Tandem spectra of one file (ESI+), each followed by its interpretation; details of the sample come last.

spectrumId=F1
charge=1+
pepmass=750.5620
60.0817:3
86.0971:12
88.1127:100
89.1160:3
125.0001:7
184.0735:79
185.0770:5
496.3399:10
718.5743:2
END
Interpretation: Low-mass fragments fit 88.1127 C5H14N+, 86.0971 C5H12N+. No confident formula. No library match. Elutes at 9.1 min.

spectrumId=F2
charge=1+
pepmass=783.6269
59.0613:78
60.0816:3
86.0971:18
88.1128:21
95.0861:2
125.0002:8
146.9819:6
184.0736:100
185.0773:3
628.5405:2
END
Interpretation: Low-mass fragments fit 88.1128 C5H14N+, 86.0971 C5H12N+, 59.0613 C2H7N2+. No confident formula. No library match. Elutes at 9.3 min.

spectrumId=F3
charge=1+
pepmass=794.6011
59.0613:33
60.0815:2
86.0971:27 = C5H12N+
95.0864:2
109.1019:2
125.0002:12 = C2H6O4P+
146.9823:7
184.0737:100
369.3518:3
610.5533:3
611.5604:4
794.6123:17 = C46H85NO7P+ precursor
END
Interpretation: Likely the lipid PC O-38:5 (C46H84NO7P, [M+H]+). (p = 0.89). Elutes at 9.7 min.

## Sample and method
Species: Homo sapiens
Sample: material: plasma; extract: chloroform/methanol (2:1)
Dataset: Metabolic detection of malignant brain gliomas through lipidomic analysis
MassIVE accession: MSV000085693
